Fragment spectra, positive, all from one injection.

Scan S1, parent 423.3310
57.0701;20 (C4H9+) | 71.0855;24 (C5H11+) | 73.0648;5 (C4H9O+) | 83.0855;3 | 85.1011;24 (C6H13+) | 89.0596;100 (C4H9O2+) | 130.0862;3 | 133.0858;42 (C6H13O3+) | 177.1120;12 (C8H17O4+) | 229.2159;4 | 283.1748;7 (C12H27O7+)
Tentatively CCCCCCCCCCOCCOCCOCCOCCOCCOCCO or a related isomer (C22H46O7, [M+H]+). Likely class: Organooxygen compounds. Retention time: 6.5 min.
Possible structures for C22H46O7 [M+H]+ (probability): 0.60 CCCCCCCCCCOCCOCCOCCOCCOCCOCCO; 0.40 other

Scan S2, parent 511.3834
57.0701;21 (C4H9+) | 71.0855;23 (C5H11+) | 73.0648;7 (C4H9O+) | 83.0854;3 | 85.1011;25 (C6H13+) | 87.0440;5 (C4H7O2+) | 89.0596;100 (C4H9O2+) | 117.0909;5 (C6H13O2+) | 130.0862;3 | 133.0858;45 (C6H13O3+) | 177.1120;12 (C8H17O4+) | 229.2160;4
Tentatively CCCCCCCCCCOCCOCCOCCOCCOCCOCCOCCOCCO or a related isomer (C26H54O9, [M+H]+). Likely class: Organooxygen compounds. Retention time: 6.5 min.
Possible structures for C26H54O9 [M+H]+ (probability): 0.62 CCCCCCCCCCOCCOCCOCCOCCOCCOCCOCCOCCO; 0.38 other

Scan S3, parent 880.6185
71.0855;21 (C5H11+) | 73.0648;9 (C4H9O+) | 85.1011;23 (C6H13+) | 87.0440;17 (C4H7O2+) | 89.0596;100 (C4H9O2+) | 117.0909;12 (C6H13O2+) | 130.0862;7 | 131.0702;5 (C6H11O3+) | 133.0858;55 (C6H13O3+) | 177.1120;20 (C8H17O4+) | 221.1383;4 | 229.2160;8 (C14H29O2+) | 273.2421;5 (C16H33O3+) | 880.6207;7 (C42H90NO17+ precursor)
Ion C42H90NO17+, likely [M+NH4]+ of C42H86O17; structure open. Retention time: 6.5 min.
Possible structures for C42H86O17 [M+NH4]+ (probability): 0.47 CCCCCCCCCCOCCOCCOCCOCCOCCOCCOCCOCCOCCOCCOCCOCCOCCOCCOCCOCCO; 0.53 other

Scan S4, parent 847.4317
115.0753;14 (C6H11O2+) | 146.9816;21 (C2H5NaO4P+) | 203.0441;6 (C6H13NaO4P+) | 221.0547;9 (C6H15NaO5P+) | 321.1432;100 (C12H27NaO6P+) | 322.1467;7 | 435.2112;44 | 436.2144;5
Tentative composition C36H74NaO16P2+. Retention time: 6.4 min.
Possible structures for C18H37O8P [2M+Na]+ (probability): 0.14 CCCCOCCOP(=O)(OCCOCCCC)OCCOC(=O)CCC (in silico); 0.04 CCCCOCCOP(=O)(OCCOCCCC)OCCOC(=O)C(C)C (in silico); 0.04 bis(2-butoxyethyl) 2-(4-oxobutoxy)ethyl phosphate, CCCCOCCOP(=O)(OCCOCCCC)OCCOCCCC=O; 0.78 other

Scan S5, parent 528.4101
57.0701;18 (C4H9+) | 71.0855;23 (C5H11+) | 73.0648;6 (C4H9O+) | 85.1011;23 (C6H13+) | 87.0440;4 (C4H7O2+) | 89.0596;100 (C4H9O2+) | 117.0909;5 (C6H13O2+) | 133.0858;54 (C6H13O3+) | 141.1637;4 | 177.1120;19 (C8H17O4+) | 229.2160;7 (C14H29O2+) | 273.2423;5 (C16H33O3+) | 371.2272;9 (C16H35O9+) | 511.3838;13 (C26H55O9+)
[M+NH4]+ of C26H54O9; probably CCCCCCCCCCOCCOCCOCCOCCOCCOCCOCCOCCO or a near isomer. Likely class: Organooxygen compounds. Retention time: 6.5 min.
Possible structures for C26H54O9 [M+NH4]+ (probability): 0.71 CCCCCCCCCCOCCOCCOCCOCCOCCOCCOCCOCCO; 0.29 other

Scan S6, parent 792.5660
57.0701;17 (C4H9+) | 71.0855;21 (C5H11+) | 73.0648;9 (C4H9O+) | 85.1011;23 (C6H13+) | 87.0440;15 (C4H7O2+) | 89.0596;100 (C4H9O2+) | 117.0909;11 (C6H13O2+) | 131.0702;4 | 133.0858;51 (C6H13O3+) | 141.1636;4 | 177.1120;19 (C8H17O4+) | 229.2159;6 (C14H29O2+) | 273.2422;4 (C16H33O3+) | 792.5664;4 (C38H82NO15+ precursor)
[M+NH4]+ of C38H78O15; probably CCCCCCCCCCOCCOCCOCCOCCOCCOCCOCCOCCOCCOCCOCCOCCOCCOCCO or a near isomer. Likely class: Organooxygen compounds. Retention time: 6.5 min.
Possible structures for C38H78O15 [M+NH4]+ (probability): 0.71 CCCCCCCCCCOCCOCCOCCOCCOCCOCCOCCOCCOCCOCCOCCOCCOCCOCCO; 0.29 other

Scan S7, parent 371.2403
57.0702;2 (C4H9+) | 81.0698;1 (C6H9+) | 89.0597;3 (C4H9O2+) | 95.0856;1 (C7H11+) | 97.1012;1 (C7H13+) | 109.1012;1 (C8H13+) | 125.0961;1 (C8H13O+) | 127.1116;1 (C8H15O+) | 133.0858;1 (C6H13O3+) | 268.2636;1 | 281.2469;1 | 282.2783;1 | 313.2346;2 (C16H34NaO4+) | 371.2389;100 (C18H36NaO6+ precursor)
Ion C18H36NaO6+, likely [M+Na]+ of C18H36O6; structure open. Retention time: 6.6 min.

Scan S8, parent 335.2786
57.0701;21 (C4H9+) | 71.0856;25 (C5H11+) | 73.0648;3 | 85.1011;26 (C6H13+) | 89.0596;100 | 107.0703;7 (C4H11O3+) | 130.0862;3 | 133.0858;36 | 151.0964;5 (C6H15O4+) | 177.1120;7 | 195.1227;25 (C8H19O5+) | 335.2789;11 (C18H39O5+ precursor)
Tentatively 2-[2-[2-(2-decoxyethoxy)ethoxy]ethoxy]ethanol, CCCCCCCCCCOCCOCCOCCOCCO or a related isomer (C18H38O5, [M+H]+). Likely class: Organooxygen compounds. Retention time: 6.5 min.
Possible structures for C18H38O5 [M+H]+ (probability): 0.54 2-[2-[2-(2-decoxyethoxy)ethoxy]ethoxy]ethanol, CCCCCCCCCCOCCOCCOCCOCCO; 0.06 2-[2-[2-[2-(3-methylnonoxy)ethoxy]ethoxy]ethoxy]ethanol, CCCCCCC(C)CCOCCOCCOCCOCCO; 0.03 2-[2-[2-[2-(2-methylnonoxy)ethoxy]ethoxy]ethoxy]ethanol, CCCCCCCC(C)COCCOCCOCCOCCO; 0.37 other

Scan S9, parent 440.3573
57.0702;20 (C4H9+) | 59.0494;5 (C3H7O+) | 71.0855;25 (C5H11+) | 83.0854;5 (C6H11+) | 85.1011;26 (C6H13+) | 89.0596;100 (C4H9O2+) | 115.0753;47 (C6H11O2+) | 130.0860;5 | 133.0858;62 (C6H13O3+) | 141.1638;4 (C10H21+) | 177.1120;23 (C8H17O4+) | 229.2159;6 (C14H29O2+) | 283.1749;39 (C12H27O7+) | 423.3314;26 (C22H47O7+)
Tentatively CCCCCCCCCCOCCOCCOCCOCCOCCOCCO or a related isomer (C22H46O7, [M+NH4]+). Likely class: Organooxygen compounds. Retention time: 6.4 min.
Possible structures for C22H46O7 [M+NH4]+ (probability): 0.62 CCCCCCCCCCOCCOCCOCCOCCOCCOCCO; 0.06 CC(C)CCCCCCCOCCOCCOCCOCCOCCOCCO; 0.32 other

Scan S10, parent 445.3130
57.0701;1 (C4H9+) | 71.0490;1 | 81.0700;1 (C6H9+) | 83.0855;1 | 89.0597;1 (C4H9O2+) | 95.0855;1 (C7H11+) | 107.0858;1 | 109.1010;1 | 115.0753;20 (C6H11O2+) | 116.0786;2 | 187.1113;1 (C13H15O+) | 349.2940;1 (C19H41O5+) | 429.2484;1 | 445.3132;100 (C22H46NaO7+ precursor)
Tentative composition C22H46NaO7+. This ion alone may not settle the call. Retention time: 6.4 min.

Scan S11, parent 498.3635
57.0702;63 (C4H9+) | 59.0494;94 (C3H7O+) | 71.0855;41 (C5H11+) | 85.1011;45 (C6H13+) | 87.0440;19 (C4H7O2+) | 89.0596;100 (C4H9O2+) | 103.0389;88 (C4H7O3+) | 103.0753;21 (C5H11O2+) | 115.1117;17 (C7H15O+) | 117.0909;16 (C6H13O2+) | 133.0858;56 (C6H13O3+) | 173.1535;27 (C10H21O2+) | 177.1121;17 (C8H17O4+) | 481.3724;13
Tentatively CCCCCCCCCCOCCOCCOCCOCCOCCOCCOCC(=O)O or a related isomer (C24H48O9, [M+NH4]+). Retention time: 6.6 min.
Possible structures for C24H48O9 [M+NH4]+ (probability): 0.57 CCCCCCCCCCOCCOCCOCCOCCOCCOCCOCC(=O)O; 0.43 other

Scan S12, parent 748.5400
57.0701;18 (C4H9+) | 71.0855;22 (C5H11+) | 73.0647;8 (C4H9O+) | 85.1011;23 (C6H13+) | 87.0440;13 (C4H7O2+) | 89.0596;100 (C4H9O2+) | 117.0909;9 (C6H13O2+) | 130.0862;4 | 133.0858;51 (C6H13O3+) | 177.1120;19 (C8H17O4+) | 221.1381;4 (C10H21O5+) | 229.2160;7 (C14H29O2+) | 273.2422;4 (C16H33O3+) | 748.5389;4 (C36H78NO14+ precursor)
Tentatively CCCCCCCCCCOCCOCCOCCOCCOCCOCCOCCOCCOCCOCCOCCOCCOCCO or a related isomer (C36H74O14, [M+NH4]+). Likely class: Organooxygen compounds. Retention time: 6.5 min.
Possible structures for C36H74O14 [M+NH4]+ (probability): 0.60 CCCCCCCCCCOCCOCCOCCOCCOCCOCCOCCOCCOCCOCCOCCOCCOCCO; 0.40 other

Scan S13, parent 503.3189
57.0702;3 (C4H9+) | 71.0856;2 (C5H11+) | 83.0855;1 (C6H11+) | 85.1011;1 (C6H13+) | 89.0596;6 (C4H9O2+) | 95.0855;1 (C7H11+) | 97.1012;1 (C7H13+) | 125.0961;2 (C8H13O+) | 133.0860;4 (C6H13O3+) | 177.1122;1 (C8H17O4+) | 227.1273;2 (C12H19O4+) | 445.3134;17 (C22H46NaO7+) | 446.3170;2 | 503.3203;100 (C24H48NaO9+ precursor)
Tentatively CCCCCCCCCCOCCOCCOCCOCCOCCOCCOCC(=O)O or a related isomer (C24H48O9, [M+Na]+). This ion alone may not settle the call. Retention time: 6.6 min.

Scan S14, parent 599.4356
57.0701;19 (C4H9+) | 71.0855;23 (C5H11+) | 73.0648;8 (C4H9O+) | 85.1011;25 (C6H13+) | 87.0440;8 (C4H7O2+) | 89.0596;100 (C4H9O2+) | 99.1168;3 | 117.0909;7 (C6H13O2+) | 130.0862;4 | 133.0858;45 (C6H13O3+) | 141.1637;3 | 177.1120;14 (C8H17O4+) | 229.2160;4 (C14H29O2+)
Tentatively CCCCCCCCCCOCCOCCOCCOCCOCCOCCOCCOCCOCCOCCO or a related isomer (C30H62O11, [M+H]+). Likely class: Organooxygen compounds. Retention time: 6.5 min.
Possible structures for C30H62O11 [M+H]+ (probability): 0.61 CCCCCCCCCCOCCOCCOCCOCCOCCOCCOCCOCCOCCOCCO; 0.03 CCCCCCC(CCC)OCCOCCOCCOCCOCCOCCOCCOCCOCCOCCO; 0.36 other

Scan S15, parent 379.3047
57.0702;21 (C4H9+) | 71.0856;25 (C5H11+) | 73.0648;4 (C4H9O+) | 85.1012;25 (C6H13+) | 89.0596;100 (C4H9O2+) | 130.0863;3 | 133.0859;43 (C6H13O3+) | 151.0964;4 | 177.1120;8 (C8H17O4+) | 239.1487;13 (C10H23O6+) | 379.3050;5 (C20H43O6+ precursor)
Tentatively 2-[2-[2-[2-(2-decoxyethoxy)ethoxy]ethoxy]ethoxy]ethanol, CCCCCCCCCCOCCOCCOCCOCCOCCO or a related isomer (C20H42O6, [M+H]+). Likely class: Organooxygen compounds. Retention time: 6.5 min.
Possible structures for C20H42O6 [M+H]+ (probability): 0.63 2-[2-[2-[2-(2-decoxyethoxy)ethoxy]ethoxy]ethoxy]ethanol, CCCCCCCCCCOCCOCCOCCOCCOCCO; 0.03 CCCCCCC(C)CCOCCOCCOCCOCCOCCO; 0.34 other

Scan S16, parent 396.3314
55.0545;13 (C4H7+) | 57.0701;58 (C4H9+) | 59.0494;16 (C3H7O+) | 71.0855;59 (C5H11+) | 83.0855;13 (C6H11+) | 85.1011;22 (C6H13+) | 89.0596;100 (C4H9O2+) | 133.0859;61 (C6H13O3+) | 142.9384;12 | 143.0101;10 | 177.1120;13 (C8H17O4+) | 239.1486;30 (C10H23O6+) | 355.1520;61 | 379.3053;36 (C20H43O6+)
Tentatively 2-[2-[2-[2-(2-decoxyethoxy)ethoxy]ethoxy]ethoxy]ethanol, CCCCCCCCCCOCCOCCOCCOCCOCCO or a related isomer (C20H42O6, [M+NH4]+). Likely class: Organooxygen compounds. Retention time: 6.4 min.
Possible structures for C20H42O6 [M+NH4]+ (probability): 0.32 2-[2-[2-[2-(2-decoxyethoxy)ethoxy]ethoxy]ethoxy]ethanol, CCCCCCCCCCOCCOCCOCCOCCOCCO; 0.05 CCCCCCC(C)CCOCCOCCOCCOCCOCCO; 0.03 CCCCCCCC(C)COCCOCCOCCOCCOCCO; 0.60 other

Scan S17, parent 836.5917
71.0855;21 (C5H11+) | 73.0647;10 (C4H9O+) | 85.1011;23 (C6H13+) | 87.0440;15 (C4H7O2+) | 89.0596;100 (C4H9O2+) | 117.0908;11 (C6H13O2+) | 130.0862;4 | 131.0702;5 (C6H11O3+) | 133.0858;50 (C6H13O3+) | 177.1119;19 (C8H17O4+) | 221.1380;4 | 229.2160;7 (C14H29O2+) | 273.2422;4 (C16H33O3+) | 836.5917;5 (C40H86NO16+ precursor)
Tentatively CCCCCCCCCCOCCOCCOCCOCCOCCOCCOCCOCCOCCOCCOCCOCCOCCOCCOCCO or a related isomer (C40H82O16, [M+NH4]+). Retention time: 6.5 min.
Possible structures for C40H82O16 [M+NH4]+ (probability): 0.29 CCCCCCCCCCOCCOCCOCCOCCOCCOCCOCCOCCOCCOCCOCCOCCOCCOCCOCCO; 0.71 other

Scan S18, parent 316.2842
70.0652;6 (C4H8N+) | 88.0757;48 (C4H10NO+) | 106.0862;100 (C4H12NO2+) | 116.0705;4 (C5H10NO2+) | 149.0596;9 | 150.0630;9 | 255.2317;17 (C16H31O2+) | 316.2845;23 (C18H38NO3+ precursor)
[M+H]+ of C18H37NO3; probably N,N-bis(2-hydroxyethyl)tetradecanamide, CCCCCCCCCCCCCC(=O)N(CCO)CCO or a near isomer. Likely class: Fatty Acyls. Retention time: 6.5 min.
Possible structures for C18H37NO3 [M+H]+ (probability): 0.73 N,N-bis(2-hydroxyethyl)tetradecanamide, CCCCCCCCCCCCCC(=O)N(CCO)CCO; 0.27 other

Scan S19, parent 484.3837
57.0701;18 (C4H9+) | 71.0855;23 (C5H11+) | 73.0648;5 (C4H9O+) | 85.1011;25 (C6H13+) | 89.0596;100 (C4H9O2+) | 117.0909;4 (C6H13O2+) | 133.0858;53 (C6H13O3+) | 141.1637;4 | 177.1120;18 (C8H17O4+) | 185.1898;4 | 229.2160;8 (C14H29O2+) | 273.2422;6 | 327.2009;12 (C14H31O8+) | 467.3575;20 (C24H51O8+)
Tentatively CCCCCCCCCCOCCOCCOCCOCCOCCOCCOCCO or a related isomer (C24H50O8, [M+NH4]+). Likely class: Organooxygen compounds. Retention time: 6.5 min.
Possible structures for C24H50O8 [M+NH4]+ (probability): 0.68 CCCCCCCCCCOCCOCCOCCOCCOCCOCCOCCO; 0.32 other

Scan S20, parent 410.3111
57.0702;46 (C4H9+) | 59.0494;23 (C3H7O+) | 71.0855;49 (C5H11+) | 85.1011;53 (C6H13+) | 87.0440;20 (C4H7O2+) | 89.0596;99 (C4H9O2+) | 103.0389;100 (C4H7O3+) | 103.0753;69 (C5H11O2+) | 121.0859;17 (C5H13O3+) | 133.0859;59 (C6H13O3+) | 207.1226;20 (C9H19O5+) | 239.1487;20 (C10H23O6+) | 253.1279;21 (C10H21O7+) | 393.3220;26
Tentatively 2-[2-[2-[2-(2-decoxyethoxy)ethoxy]ethoxy]ethoxy]acetic acid, CCCCCCCCCCOCCOCCOCCOCCOCC(=O)O or a related isomer (C20H40O7, [M+NH4]+). Likely class: Carboxylic acids and derivatives. Retention time: 6.6 min.
Possible structures for C20H40O7 [M+NH4]+ (probability): 0.57 2-[2-[2-[2-(2-decoxyethoxy)ethoxy]ethoxy]ethoxy]acetic acid, CCCCCCCCCCOCCOCCOCCOCCOCC(=O)O; 0.43 other

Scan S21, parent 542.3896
57.0702;43 (C4H9+) | 59.0494;9 (C3H7O+) | 71.0856;36 (C5H11+) | 73.0648;7 (C4H9O+) | 85.1011;40 (C6H13+) | 87.0440;16 (C4H7O2+) | 89.0596;100 (C4H9O2+) | 99.1168;8 (C7H15+) | 103.0389;58 (C4H7O3+) | 103.0753;9 (C5H11O2+) | 117.0910;8 (C6H13O2+) | 133.0858;61 (C6H13O3+) | 177.1120;23 (C8H17O4+) | 525.4067;11
Tentatively CCCCCCCCCCOCCOCCOCCOCCOCCOCCOCCOCC(=O)O or a related isomer (C26H52O10, [M+NH4]+). Likely class: Carboxylic acids and derivatives. Retention time: 6.6 min.
Possible structures for C26H52O10 [M+NH4]+ (probability): 0.67 CCCCCCCCCCOCCOCCOCCOCCOCCOCCOCCOCC(=O)O; 0.33 other

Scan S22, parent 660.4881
57.0701;19 (C4H9+) | 71.0855;23 (C5H11+) | 73.0648;8 (C4H9O+) | 85.1011;24 (C6H13+) | 87.0440;9 (C4H7O2+) | 89.0596;100 (C4H9O2+) | 117.0909;8 (C6H13O2+) | 133.0858;54 (C6H13O3+) | 177.1120;19 (C8H17O4+) | 221.1382;4 (C10H21O5+) | 229.2160;8 (C14H29O2+) | 273.2422;6 (C16H33O3+) | 643.4620;5 (C32H67O12+) | 660.4884;5 (C32H70NO12+ precursor)
Tentatively CCCCCCCCCCOCCOCCOCCOCCOCCOCCOCCOCCOCCOCCOCCO or a related isomer (C32H66O12, [M+NH4]+). Likely class: Organooxygen compounds. Retention time: 6.5 min.
Possible structures for C32H66O12 [M+NH4]+ (probability): 0.61 CCCCCCCCCCOCCOCCOCCOCCOCCOCCOCCOCCOCCOCCOCCO; 0.39 other

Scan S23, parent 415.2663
57.0702;2 (C4H9+) | 71.0856;1 (C5H11+) | 83.0855;2 (C6H11+) | 89.0597;3 (C4H9O2+) | 97.0648;2 (C6H9O+) | 97.1012;2 (C7H13+) | 115.0752;3 (C6H11O2+) | 119.0854;2 (C9H11+) | 125.0595;2 (C7H9O2+) | 125.0960;2 (C8H13O+) | 133.0859;2 (C6H13O3+) | 189.1121;2 (C9H17O4+) | 357.2609;7 (C18H38NaO5+) | 415.2650;100 (C20H40NaO7+ precursor)
Ion C20H40NaO7+, likely [M+Na]+ of C20H40O7; structure open. This ion alone may not settle the call. Retention time: 6.6 min.

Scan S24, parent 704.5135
57.0702;19 (C4H9+) | 71.0856;22 (C5H11+) | 73.0648;8 (C4H9O+) | 85.1012;24 (C6H13+) | 87.0440;11 (C4H7O2+) | 89.0596;100 (C4H9O2+) | 117.0909;9 (C6H13O2+) | 133.0859;50 (C6H13O3+) | 141.1637;4 (C10H21+) | 177.1120;20 (C8H17O4+) | 229.2160;7 (C14H29O2+) | 273.2422;5 (C16H33O3+) | 687.4880;5 (C34H71O13+) | 704.5148;5 (C34H74NO13+ precursor)
Tentatively CCCCCCCCCCOCCOCCOCCOCCOCCOCCOCCOCCOCCOCCOCCOCCO or a related isomer (C34H70O13, [M+NH4]+). Likely class: Organooxygen compounds. Retention time: 6.5 min.
Possible structures for C34H70O13 [M+NH4]+ (probability): 0.53 CCCCCCCCCCOCCOCCOCCOCCOCCOCCOCCOCCOCCOCCOCCOCCO; 0.47 other

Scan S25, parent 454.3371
57.0702;32 (C4H9+) | 59.0494;21 (C3H7O+) | 71.0856;36 (C5H11+) | 85.1011;38 (C6H13+) | 87.0440;18 (C4H7O2+) | 89.0596;78 (C4H9O2+) | 103.0389;100 (C4H7O3+) | 103.0753;27 (C5H11O2+) | 133.0859;35 (C6H13O3+) | 147.0651;12 (C6H11O4+) | 147.1015;21 (C7H15O3+) | 177.1121;13 (C8H17O4+) | 229.2161;13 (C14H29O2+) | 297.1541;13 (C12H25O8+)
Tentatively CCCCCCCCCCOCCOCCOCCOCCOCCOCC(=O)O or a related isomer (C22H44O8, [M+NH4]+). Likely class: Carboxylic acids and derivatives. Retention time: 6.6 min.
Possible structures for C22H44O8 [M+NH4]+ (probability): 0.56 CCCCCCCCCCOCCOCCOCCOCCOCCOCC(=O)O; 0.44 other

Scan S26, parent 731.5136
57.0702;19 (C4H9+) | 71.0856;19 (C5H11+) | 73.0648;7 (C4H9O+) | 85.1011;20 (C6H13+) | 87.0440;14 (C4H7O2+) | 89.0596;100 (C4H9O2+) | 101.0597;10 (C5H9O2+) | 117.0909;9 (C6H13O2+) | 125.0959;5 (C8H13O+) | 130.0862;6 | 133.0859;49 (C6H13O3+) | 177.1120;14 (C8H17O4+) | 213.1848;65 (C13H25O2+) | 227.1275;6 (C12H19O4+)
Tentative composition C36H75O14+. This ion alone may not settle the call. Retention time: 6.5 min.

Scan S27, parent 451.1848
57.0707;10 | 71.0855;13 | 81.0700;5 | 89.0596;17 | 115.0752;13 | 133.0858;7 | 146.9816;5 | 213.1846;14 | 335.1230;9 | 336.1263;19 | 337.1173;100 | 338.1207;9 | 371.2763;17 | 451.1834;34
Low-mass fragments fit 133.0858 C6H13O3+, 115.0752 C6H11O2+, 89.0596 C4H9O2+, 81.0700 C6H9+, 71.0855 C5H11+. Possible markers: 89.0596 (polyethylene glycol unit). No confident formula. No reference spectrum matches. Retention time: 6.4 min.

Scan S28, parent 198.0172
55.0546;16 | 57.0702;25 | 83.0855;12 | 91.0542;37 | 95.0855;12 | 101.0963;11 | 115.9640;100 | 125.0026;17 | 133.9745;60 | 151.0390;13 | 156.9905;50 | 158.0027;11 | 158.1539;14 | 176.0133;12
No confident formula. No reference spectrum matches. Retention time: 6.4 min.

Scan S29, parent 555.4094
57.0702;20 (C4H9+) | 71.0856;25 (C5H11+) | 73.0648;8 (C4H9O+) | 83.0855;4 | 85.1012;25 (C6H13+) | 87.0441;6 (C4H7O2+) | 89.0597;100 (C4H9O2+) | 99.1167;3 | 117.0909;6 (C6H13O2+) | 130.0863;3 | 133.0859;46 (C6H13O3+) | 141.1637;4 | 177.1121;13 (C8H17O4+) | 229.2162;4
Tentatively CCCCCCCCCCOCCOCCOCCOCCOCCOCCOCCOCCOCCO or a related isomer (C28H58O10, [M+H]+). Likely class: Organooxygen compounds. Retention time: 6.5 min.
Possible structures for C28H58O10 [M+H]+ (probability): 0.52 CCCCCCCCCCOCCOCCOCCOCCOCCOCCOCCOCCOCCO; 0.06 CC(C)CCCCCCCOCCOCCOCCOCCOCCOCCOCCOCCOCCO; 0.42 other

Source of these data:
Source given for the study: built environment
MS platform: Q Exactive
Preparation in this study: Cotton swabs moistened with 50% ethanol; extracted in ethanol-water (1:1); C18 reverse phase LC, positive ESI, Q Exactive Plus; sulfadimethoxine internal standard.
This injection: method: C18 positive ESI Q Exactive Plus; material: metal surface swab; surface location: floor_addIfOfficeOrLab; setting: teaching building; extract: 50% ethanol
Dataset: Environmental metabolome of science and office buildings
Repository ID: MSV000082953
